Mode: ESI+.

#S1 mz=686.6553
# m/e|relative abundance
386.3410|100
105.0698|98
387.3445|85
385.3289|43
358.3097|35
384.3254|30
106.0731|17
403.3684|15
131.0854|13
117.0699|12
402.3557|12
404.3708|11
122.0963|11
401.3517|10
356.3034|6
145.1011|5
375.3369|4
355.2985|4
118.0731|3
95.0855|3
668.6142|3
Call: Ion formula probably C44H84N3O2+. Another ion of the same compound would help confirm this. (p = 0.72) The spectrum may be mixed. Retention 19.4 min.
Assigned peaks: 105.0698 C8H9+; 117.0699 C9H9+; 122.0963 C8H12N+; 131.0854 C10H11+; 145.1011 C11H13+; 358.3097 C24H40NO+; 375.3369 C24H43N2O+; 386.3410 C26H44NO+; 401.3517 C26H45N2O+; 403.3684 C26H47N2O+

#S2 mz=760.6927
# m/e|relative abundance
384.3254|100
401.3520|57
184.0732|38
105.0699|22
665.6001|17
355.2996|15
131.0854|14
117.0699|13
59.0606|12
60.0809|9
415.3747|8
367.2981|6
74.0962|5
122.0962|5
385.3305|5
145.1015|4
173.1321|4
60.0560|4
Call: Fragments with one fitting formula: 131.0854 C10H11+, 117.0699 C9H9+, 105.0699 C8H9+, 74.0962 C4H12N+, 60.0809 C3H10N+, 59.0606 C2H7N2+. Retention 19.5 min.

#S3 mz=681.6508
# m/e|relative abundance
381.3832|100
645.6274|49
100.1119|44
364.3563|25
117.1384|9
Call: [M+H]+ of C42H84N2O4; a weak lead is CCCCCCC(O)CCCCCCCCCCC(=O)NCCCCCCNC(=O)CCCCCCCCCCC(O)CCCCCC or something close to it. Class: Fatty Acyls. (p = 0.51). Retention 19.5 min.
Structure candidates for C42H84N2O4 [M+H]+, most likely first: 0.51 CCCCCCC(O)CCCCCCCCCCC(=O)NCCCCCCNC(=O)CCCCCCCCCCC(O)CCCCCC; 0.49 something else
Assigned peaks: 100.1119 C6H14N+; 117.1384 C6H17N2+; 364.3563 C24H46NO+; 381.3832 C24H49N2O+; 645.6274 C42H81N2O2+ loss of 2 H2O

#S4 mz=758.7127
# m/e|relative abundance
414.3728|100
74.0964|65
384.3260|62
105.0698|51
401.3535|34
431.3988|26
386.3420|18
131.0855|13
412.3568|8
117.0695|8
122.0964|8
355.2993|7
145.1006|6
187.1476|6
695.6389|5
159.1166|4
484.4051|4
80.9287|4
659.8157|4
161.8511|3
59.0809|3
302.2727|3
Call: Fragments with one fitting formula: 145.1006 C11H13+, 131.0855 C10H11+, 122.0964 C8H12N+, 117.0695 C9H9+, 105.0698 C8H9+, 74.0964 C4H12N+. Candidate ion formulas, none certain: C48H92N3O3+, score 0.35. Retention 19.8 min.

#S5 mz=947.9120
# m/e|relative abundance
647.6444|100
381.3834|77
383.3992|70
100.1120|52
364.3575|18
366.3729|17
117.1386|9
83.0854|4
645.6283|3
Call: Fragments with one fitting formula: 117.1386 C6H17N2+, 100.1120 C6H14N+. Retention 20.2 min.

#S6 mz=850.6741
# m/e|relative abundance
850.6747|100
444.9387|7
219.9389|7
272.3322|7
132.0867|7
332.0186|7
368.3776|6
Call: Composition C48H93NNaO9+; not identified further. Another ion of the same compound would help confirm this. Retention 20.5 min.

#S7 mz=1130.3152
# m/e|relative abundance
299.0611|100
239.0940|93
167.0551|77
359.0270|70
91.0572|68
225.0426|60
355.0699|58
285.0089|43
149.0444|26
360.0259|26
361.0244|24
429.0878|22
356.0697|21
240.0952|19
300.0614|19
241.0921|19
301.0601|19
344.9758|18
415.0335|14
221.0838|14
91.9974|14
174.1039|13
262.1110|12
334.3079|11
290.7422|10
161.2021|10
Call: Reads as siloxane background ion. (p = 0.95). Retention 20.6 min.

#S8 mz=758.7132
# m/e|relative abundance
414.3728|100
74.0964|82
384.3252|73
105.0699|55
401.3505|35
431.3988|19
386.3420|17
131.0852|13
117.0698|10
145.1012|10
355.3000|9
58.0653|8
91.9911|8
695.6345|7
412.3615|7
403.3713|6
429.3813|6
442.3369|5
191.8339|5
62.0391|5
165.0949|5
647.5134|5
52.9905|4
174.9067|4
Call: Fragments with one fitting formula: 145.1012 C11H13+, 131.0852 C10H11+, 117.0698 C9H9+, 105.0699 C8H9+, 74.0964 C4H12N+, 58.0653 C3H8N+. Candidate ion formulas, none certain: C46H97NO4P+, score 0.12. Retention 20.7 min.

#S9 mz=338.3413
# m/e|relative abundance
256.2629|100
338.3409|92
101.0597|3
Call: Ion formula probably C22H44NO+. (p = 0.83). Retention 20.8 min.
Structure candidates for C22H43NO [M+H]+, most likely first: 0.17 N-cyclohexylhexadecanamide, CCCCCCCCCCCCCCCC(=O)NC1CCCCC1; 0.83 something else
Assigned peaks: 256.2629 C16H34NO+ loss of C6H10; 338.3409 C22H44NO+ (precursor)

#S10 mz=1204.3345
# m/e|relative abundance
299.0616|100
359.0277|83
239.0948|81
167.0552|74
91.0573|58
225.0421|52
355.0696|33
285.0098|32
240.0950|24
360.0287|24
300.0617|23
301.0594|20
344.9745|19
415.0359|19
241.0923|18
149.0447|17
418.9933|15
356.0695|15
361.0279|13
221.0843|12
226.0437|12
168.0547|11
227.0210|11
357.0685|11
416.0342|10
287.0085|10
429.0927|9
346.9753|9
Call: Reads as siloxane background ion. (p = 0.95). Retention 20.8 min.

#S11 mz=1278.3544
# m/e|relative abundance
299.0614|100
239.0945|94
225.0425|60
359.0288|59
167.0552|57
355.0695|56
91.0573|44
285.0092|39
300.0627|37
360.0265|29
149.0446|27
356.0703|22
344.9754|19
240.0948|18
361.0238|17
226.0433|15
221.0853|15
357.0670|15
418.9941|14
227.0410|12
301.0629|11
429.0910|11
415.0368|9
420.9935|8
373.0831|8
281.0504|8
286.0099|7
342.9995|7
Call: Reads as siloxane background ion. (p = 0.95). Retention 21.1 min.

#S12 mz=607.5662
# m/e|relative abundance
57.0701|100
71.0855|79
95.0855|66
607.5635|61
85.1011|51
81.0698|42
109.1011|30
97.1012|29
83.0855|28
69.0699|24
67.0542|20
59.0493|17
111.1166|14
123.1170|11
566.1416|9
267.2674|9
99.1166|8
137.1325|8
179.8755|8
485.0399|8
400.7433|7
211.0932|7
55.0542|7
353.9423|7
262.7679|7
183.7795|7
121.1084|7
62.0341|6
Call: C39H75O4+; most likely C39H76O5 as [M+H-H2O]+. No structure assigned. Class: Glycerolipids. (p = 0.87). Retention 21.1 min.
Assigned peaks: 55.0542 C4H7+; 57.0701 C4H9+; 59.0493 C3H7O+; 67.0542 C5H7+; 69.0699 C5H9+; 71.0855 C5H11+; 81.0698 C6H9+; 83.0855 C6H11+; 85.1011 C6H13+; 95.0855 C7H11+; 97.1012 C7H13+; 99.1166 C7H15+; 109.1011 C8H13+; 111.1166 C8H15+; 123.1170 C9H15+; 137.1325 C10H17+; 267.2674 C18H35O+; 607.5635 C39H75O4+ (precursor)

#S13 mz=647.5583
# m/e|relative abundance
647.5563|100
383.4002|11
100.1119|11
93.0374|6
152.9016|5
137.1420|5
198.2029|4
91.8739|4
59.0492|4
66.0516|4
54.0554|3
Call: Composition C39H76NaO5+; not identified further. Another ion of the same compound would help confirm this. Retention 21.1 min.

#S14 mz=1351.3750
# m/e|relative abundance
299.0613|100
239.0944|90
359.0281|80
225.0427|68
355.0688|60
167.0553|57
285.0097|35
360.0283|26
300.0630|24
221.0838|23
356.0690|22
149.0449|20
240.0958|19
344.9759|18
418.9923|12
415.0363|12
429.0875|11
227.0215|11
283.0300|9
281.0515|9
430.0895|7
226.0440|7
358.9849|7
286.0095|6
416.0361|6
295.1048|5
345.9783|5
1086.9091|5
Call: Reads as siloxane background ion. (p = 0.95). Retention 21.3 min.

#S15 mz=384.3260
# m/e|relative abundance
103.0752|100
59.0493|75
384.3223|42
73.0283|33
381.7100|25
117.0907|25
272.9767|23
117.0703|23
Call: Fragments with one fitting formula: 117.0907 C6H13O2+, 117.0703 C9H9+, 103.0752 C5H11O2+, 73.0283 C3H5O2+, 59.0493 C3H7O+. Retention 21.4 min.

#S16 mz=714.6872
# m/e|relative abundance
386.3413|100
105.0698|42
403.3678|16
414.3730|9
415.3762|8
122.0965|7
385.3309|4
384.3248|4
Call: Fragments with one fitting formula: 122.0965 C8H12N+, 105.0698 C8H9+. Candidate ion formulas, none certain: C44H93NO3P+, score 0.09. Retention 21.5 min.

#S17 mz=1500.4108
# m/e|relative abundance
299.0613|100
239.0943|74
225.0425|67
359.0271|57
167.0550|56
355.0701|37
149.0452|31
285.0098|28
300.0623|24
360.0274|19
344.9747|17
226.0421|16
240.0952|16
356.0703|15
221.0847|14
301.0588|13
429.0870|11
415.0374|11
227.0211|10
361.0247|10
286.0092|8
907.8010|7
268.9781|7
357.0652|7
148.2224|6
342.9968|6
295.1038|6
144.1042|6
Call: Reads as siloxane background ion. (p = 0.95). Retention 21.7 min.

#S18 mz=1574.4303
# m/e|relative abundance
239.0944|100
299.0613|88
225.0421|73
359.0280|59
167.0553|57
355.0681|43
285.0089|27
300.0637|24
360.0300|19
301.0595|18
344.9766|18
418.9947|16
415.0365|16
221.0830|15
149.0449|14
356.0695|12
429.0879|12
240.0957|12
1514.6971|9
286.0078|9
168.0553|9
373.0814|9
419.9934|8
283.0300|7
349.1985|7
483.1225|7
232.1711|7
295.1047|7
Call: Reads as siloxane background ion. (p = 0.95). Retention 21.9 min.

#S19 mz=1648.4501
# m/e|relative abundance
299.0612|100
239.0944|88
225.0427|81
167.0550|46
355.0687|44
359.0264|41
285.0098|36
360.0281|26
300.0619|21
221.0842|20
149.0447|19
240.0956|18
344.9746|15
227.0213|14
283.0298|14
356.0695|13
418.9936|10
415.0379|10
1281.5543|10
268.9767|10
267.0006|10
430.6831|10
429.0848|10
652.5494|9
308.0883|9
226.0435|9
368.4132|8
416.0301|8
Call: Reads as siloxane background ion. (p = 0.95). Retention 22.1 min.

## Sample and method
Source: Homo sapiens
Acquired on: Thermo Q Exactive Orbitrap
Sample: method: reversed phase C30, positive mode; material: lung cancer cells; time: 24 hours; strain: A549; genotype: wild type; treatment: 13C3 serine tracer
Title: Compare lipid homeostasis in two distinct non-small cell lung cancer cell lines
